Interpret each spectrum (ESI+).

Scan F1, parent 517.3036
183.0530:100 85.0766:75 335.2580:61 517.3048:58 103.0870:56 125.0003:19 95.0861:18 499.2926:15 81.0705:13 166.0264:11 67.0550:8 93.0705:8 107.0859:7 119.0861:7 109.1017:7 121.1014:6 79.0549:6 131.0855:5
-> Best ion formula, uncertain: C25H46N2O7P+. Elutes at 14.8 min.
Peak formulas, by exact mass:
517.3048 precursor
335.2580 C21H35O3+
183.0530 C4H12N2O4P+
166.0264 C4H9NO4P+
131.0855 C10H11+
125.0003 C2H6O4P+
121.1014 C9H13+
119.0861 C9H11+
109.1017 C8H13+
107.0859 C8H11+
103.0870 C4H11N2O+
95.0861 C7H11+
93.0705 C7H9+
85.0766 C4H9N2+
81.0705 C6H9+
79.0549 C6H7+
67.0550 C5H7+

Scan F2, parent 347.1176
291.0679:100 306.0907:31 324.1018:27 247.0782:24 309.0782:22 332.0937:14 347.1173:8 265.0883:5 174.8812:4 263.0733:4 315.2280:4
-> Ranked ion formulas (unconfirmed): C16H19N4O3S+, score 0.19. Elutes at 14.9 min.

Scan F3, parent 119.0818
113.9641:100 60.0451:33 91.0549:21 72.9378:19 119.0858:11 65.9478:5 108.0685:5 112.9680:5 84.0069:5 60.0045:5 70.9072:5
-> Best ion formula, uncertain: C4H11N2O2+. Much of the strong signal is not assigned to this ion. Elutes at 14.9 min.

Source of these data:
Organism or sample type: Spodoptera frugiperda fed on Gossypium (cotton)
MS platform: Q Exactive
Preparation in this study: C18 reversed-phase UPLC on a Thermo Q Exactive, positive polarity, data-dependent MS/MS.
Material: larval midgut content
Method: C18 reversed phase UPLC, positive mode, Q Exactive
Project: Massive Cotton pos gutcontent faeces
